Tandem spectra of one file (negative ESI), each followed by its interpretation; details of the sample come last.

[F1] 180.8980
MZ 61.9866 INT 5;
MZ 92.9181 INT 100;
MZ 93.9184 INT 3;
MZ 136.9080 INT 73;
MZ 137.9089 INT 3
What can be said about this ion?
Likely inorganic or metal-containing ion. (p = 0.80). Observed at 2.7 min. Energy setting: 30.

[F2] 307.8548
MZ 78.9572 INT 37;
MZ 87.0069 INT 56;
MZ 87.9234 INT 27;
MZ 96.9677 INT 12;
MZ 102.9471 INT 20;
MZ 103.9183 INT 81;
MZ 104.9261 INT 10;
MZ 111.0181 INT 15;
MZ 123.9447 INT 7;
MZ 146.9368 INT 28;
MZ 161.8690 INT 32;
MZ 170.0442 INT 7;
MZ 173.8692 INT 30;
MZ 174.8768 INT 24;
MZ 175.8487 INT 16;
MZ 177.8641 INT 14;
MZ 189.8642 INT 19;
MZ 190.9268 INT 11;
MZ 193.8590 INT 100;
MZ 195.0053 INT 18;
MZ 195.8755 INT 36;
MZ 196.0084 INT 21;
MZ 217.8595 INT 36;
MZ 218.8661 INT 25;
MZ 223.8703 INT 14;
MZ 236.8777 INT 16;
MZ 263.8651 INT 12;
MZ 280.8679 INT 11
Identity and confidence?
Likely inorganic or metal-containing ion. (p = 0.80). Observed at 2.8 min. Energy setting: 30.

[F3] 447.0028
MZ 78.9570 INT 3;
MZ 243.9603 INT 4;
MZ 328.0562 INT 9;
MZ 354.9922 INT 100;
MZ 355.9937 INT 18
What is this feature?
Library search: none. No formula scored well. Observed at 2.1 min. Energy setting: 30.

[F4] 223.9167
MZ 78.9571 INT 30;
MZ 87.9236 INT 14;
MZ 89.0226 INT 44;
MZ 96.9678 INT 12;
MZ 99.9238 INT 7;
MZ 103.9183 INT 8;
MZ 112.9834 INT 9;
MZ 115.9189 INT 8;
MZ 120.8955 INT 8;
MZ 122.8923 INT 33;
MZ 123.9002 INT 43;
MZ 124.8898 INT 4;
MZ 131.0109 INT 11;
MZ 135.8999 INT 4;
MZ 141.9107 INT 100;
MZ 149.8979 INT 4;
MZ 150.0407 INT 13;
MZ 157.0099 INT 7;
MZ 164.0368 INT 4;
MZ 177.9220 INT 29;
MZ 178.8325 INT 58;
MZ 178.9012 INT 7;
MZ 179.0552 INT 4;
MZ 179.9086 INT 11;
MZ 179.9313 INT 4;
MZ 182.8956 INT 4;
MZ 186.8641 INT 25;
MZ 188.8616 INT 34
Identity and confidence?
Likely inorganic or metal-containing ion. (p = 0.80). Observed at 1.6 min. Energy setting: 30.

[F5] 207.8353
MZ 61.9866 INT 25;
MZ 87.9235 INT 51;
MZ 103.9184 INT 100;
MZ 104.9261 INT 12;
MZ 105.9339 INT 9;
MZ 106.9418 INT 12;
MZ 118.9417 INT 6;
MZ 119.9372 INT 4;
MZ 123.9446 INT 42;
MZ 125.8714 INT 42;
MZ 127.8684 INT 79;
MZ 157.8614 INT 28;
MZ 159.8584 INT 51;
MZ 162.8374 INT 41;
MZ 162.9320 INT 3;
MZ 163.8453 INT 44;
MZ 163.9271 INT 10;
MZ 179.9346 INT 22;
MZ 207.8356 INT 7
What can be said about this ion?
Likely inorganic or metal-containing ion. (p = 0.80) The spectrum may be mixed. Observed at 2.2 min. Energy setting: 30.

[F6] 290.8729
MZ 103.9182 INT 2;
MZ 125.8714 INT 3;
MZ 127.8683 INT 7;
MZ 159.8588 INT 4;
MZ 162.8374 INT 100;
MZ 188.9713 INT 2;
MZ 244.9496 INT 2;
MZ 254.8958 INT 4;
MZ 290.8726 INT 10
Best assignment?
Likely inorganic or metal-containing ion. (p = 0.80). Observed at 2.5 min. Energy setting: 30.

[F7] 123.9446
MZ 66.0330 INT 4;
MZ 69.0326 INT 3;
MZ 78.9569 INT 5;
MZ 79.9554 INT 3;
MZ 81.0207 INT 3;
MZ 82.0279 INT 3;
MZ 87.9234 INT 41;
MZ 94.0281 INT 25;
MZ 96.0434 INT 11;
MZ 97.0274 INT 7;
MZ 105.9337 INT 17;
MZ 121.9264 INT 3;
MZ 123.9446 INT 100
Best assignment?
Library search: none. No formula scored well. Precursor loses H2O to 105.9337, 2 H2O to 87.9234. Observed at 2.7 min. Energy setting: 30.

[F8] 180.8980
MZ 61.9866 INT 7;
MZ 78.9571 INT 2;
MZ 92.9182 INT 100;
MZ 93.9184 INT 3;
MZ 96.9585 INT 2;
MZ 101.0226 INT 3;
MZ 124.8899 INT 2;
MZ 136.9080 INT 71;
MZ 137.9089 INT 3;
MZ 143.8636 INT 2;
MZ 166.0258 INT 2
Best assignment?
Likely inorganic or metal-containing ion. (p = 0.80). Observed at 2.2 min. Energy setting: 30.

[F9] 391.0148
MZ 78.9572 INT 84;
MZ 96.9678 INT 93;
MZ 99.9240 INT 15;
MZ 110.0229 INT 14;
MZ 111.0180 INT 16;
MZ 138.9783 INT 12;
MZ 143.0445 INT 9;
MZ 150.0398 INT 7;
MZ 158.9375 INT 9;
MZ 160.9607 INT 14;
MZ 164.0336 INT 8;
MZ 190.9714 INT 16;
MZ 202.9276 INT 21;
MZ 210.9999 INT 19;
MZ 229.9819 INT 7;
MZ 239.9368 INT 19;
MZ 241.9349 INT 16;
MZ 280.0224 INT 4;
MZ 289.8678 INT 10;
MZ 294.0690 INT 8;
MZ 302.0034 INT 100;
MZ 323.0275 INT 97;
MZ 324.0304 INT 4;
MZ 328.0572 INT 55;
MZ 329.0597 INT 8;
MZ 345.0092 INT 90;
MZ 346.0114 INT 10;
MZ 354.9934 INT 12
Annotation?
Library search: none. No formula scored well. Precursor loses 2 H2O to 354.9934, CH2O2 to 345.0092. Observed at 1.8 min. Energy setting: 30.

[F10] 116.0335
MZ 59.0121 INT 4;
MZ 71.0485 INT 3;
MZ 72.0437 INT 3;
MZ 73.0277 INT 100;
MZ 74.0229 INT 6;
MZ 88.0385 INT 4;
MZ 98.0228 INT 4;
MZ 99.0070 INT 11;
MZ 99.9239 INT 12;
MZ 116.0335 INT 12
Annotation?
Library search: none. No formula scored well. Precursor loses NH3 to 99.0070, HNCO to 73.0277. Observed at 2.3 min. Energy setting: 30.

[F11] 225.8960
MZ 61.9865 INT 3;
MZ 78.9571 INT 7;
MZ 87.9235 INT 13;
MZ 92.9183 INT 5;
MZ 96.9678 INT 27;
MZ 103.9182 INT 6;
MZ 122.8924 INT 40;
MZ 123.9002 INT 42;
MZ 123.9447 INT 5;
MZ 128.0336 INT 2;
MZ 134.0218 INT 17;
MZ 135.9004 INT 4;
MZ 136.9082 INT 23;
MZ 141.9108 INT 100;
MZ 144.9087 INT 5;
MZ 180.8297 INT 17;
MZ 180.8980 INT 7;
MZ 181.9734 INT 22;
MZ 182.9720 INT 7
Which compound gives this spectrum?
Likely inorganic or metal-containing ion. (p = 0.80). Observed at 2.4 min. Energy setting: 30.

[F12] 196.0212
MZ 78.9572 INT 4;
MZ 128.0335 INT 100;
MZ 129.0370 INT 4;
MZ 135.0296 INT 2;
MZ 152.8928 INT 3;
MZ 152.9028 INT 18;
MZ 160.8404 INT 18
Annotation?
Likely inorganic or metal-containing ion. A better scan would help confirm this. (p = 0.65). Observed at 2.5 min. Energy setting: 30.

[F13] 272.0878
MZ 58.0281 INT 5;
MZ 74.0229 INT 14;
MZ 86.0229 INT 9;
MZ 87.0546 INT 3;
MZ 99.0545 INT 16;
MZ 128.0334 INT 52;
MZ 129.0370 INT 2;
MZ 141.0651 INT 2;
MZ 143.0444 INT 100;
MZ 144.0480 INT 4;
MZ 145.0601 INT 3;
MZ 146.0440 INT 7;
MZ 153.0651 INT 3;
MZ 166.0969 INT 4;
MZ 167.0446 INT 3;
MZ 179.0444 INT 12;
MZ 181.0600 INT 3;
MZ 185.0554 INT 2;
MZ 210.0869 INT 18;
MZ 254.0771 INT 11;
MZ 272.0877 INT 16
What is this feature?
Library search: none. No formula scored well. Precursor loses H2O to 254.0771, C5H7NO3 to 143.0444. Observed at 2.0 min. Energy setting: 30.

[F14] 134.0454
MZ 92.0236 INT 6;
MZ 107.0344 INT 15 C3H7O4- (loss of HCN);
MZ 134.0454 INT 100 precursor
Best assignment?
The ion is C4H8NO4-. A better scan would help confirm this. (p = 0.91). Observed at 1.6 min. Energy setting: 30.

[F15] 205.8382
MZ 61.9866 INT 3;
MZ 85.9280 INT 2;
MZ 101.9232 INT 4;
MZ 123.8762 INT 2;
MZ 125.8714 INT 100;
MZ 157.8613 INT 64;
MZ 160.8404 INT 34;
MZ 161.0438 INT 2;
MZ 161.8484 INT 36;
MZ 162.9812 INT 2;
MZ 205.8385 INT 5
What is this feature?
Likely inorganic or metal-containing ion. (p = 0.80). Observed at 2.2 min. Energy setting: 30.

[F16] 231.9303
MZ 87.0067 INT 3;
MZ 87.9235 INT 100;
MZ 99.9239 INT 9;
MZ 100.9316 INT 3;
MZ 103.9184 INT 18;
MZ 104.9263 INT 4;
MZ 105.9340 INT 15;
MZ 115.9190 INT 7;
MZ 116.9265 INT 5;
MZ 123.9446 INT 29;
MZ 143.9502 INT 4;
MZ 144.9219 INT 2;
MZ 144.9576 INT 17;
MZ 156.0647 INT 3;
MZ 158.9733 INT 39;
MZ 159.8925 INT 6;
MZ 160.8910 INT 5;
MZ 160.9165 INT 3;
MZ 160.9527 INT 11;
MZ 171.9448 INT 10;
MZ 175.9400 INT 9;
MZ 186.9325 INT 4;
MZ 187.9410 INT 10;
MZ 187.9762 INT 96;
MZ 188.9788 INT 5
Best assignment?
Likely inorganic or metal-containing ion. (p = 0.80) The spectrum may be mixed. Observed at 1.7 min. Energy setting: 30.

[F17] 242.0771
MZ 78.9572 INT 3;
MZ 109.0389 INT 12;
MZ 110.0229 INT 5;
MZ 111.0182 INT 4;
MZ 140.0335 INT 8 C6H6NO3-;
MZ 153.0288 INT 100 C6H5N2O3- (loss of C3H7NO2);
MZ 183.0396 INT 13 C7H7N2O4- (loss of C2H5NO);
MZ 242.0774 INT 3 precursor
What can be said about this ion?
[M-H]- of C9H13N3O5; best candidate, uncertain: NCC1OC(c2c[nH]c(=O)[nH]c2=O)C(O)C1O. (p = 0.61). Observed at 1.8 min. Energy setting: 30.
Possible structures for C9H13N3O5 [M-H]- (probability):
NCC1OC(c2c[nH]c(=O)[nH]c2=O)C(O)C1O 0.61
O=c1[nH]cc(C2NC(CO)C(O)C2O)c(=O)[nH]1 0.08
CC(=O)NCC(O)C(O)c1cc(=O)[nH][nH]c1=O 0.03
something else 0.28

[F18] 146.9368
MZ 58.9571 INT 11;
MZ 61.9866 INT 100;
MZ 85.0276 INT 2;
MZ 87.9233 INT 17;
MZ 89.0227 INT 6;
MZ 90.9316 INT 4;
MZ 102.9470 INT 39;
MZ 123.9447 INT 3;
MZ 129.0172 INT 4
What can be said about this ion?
Likely inorganic or metal-containing ion. (p = 0.80) The spectrum may be mixed. Observed at 2.2 min. Energy setting: 30.

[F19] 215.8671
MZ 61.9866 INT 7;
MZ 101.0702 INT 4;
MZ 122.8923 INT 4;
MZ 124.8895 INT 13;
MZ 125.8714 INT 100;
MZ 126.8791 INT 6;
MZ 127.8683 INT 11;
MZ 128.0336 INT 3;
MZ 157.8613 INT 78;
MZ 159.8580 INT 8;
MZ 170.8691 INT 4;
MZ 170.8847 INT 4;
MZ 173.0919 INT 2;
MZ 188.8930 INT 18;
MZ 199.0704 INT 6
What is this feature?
Likely inorganic or metal-containing ion. (p = 0.80). Observed at 2.2 min. Energy setting: 30.

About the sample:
Species: Homo sapiens
Preparation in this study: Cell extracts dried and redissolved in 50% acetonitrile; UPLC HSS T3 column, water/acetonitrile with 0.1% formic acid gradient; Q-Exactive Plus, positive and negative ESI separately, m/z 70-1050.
Genotype: SIRT3 knockdown (shSIRT3)
Treatment: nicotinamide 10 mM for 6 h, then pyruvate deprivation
Time: 72 h pyruvate deprivation
Strain: RKO
Method: negative mode, HSS T3 reversed phase
Material: colorectal cancer cells
Study: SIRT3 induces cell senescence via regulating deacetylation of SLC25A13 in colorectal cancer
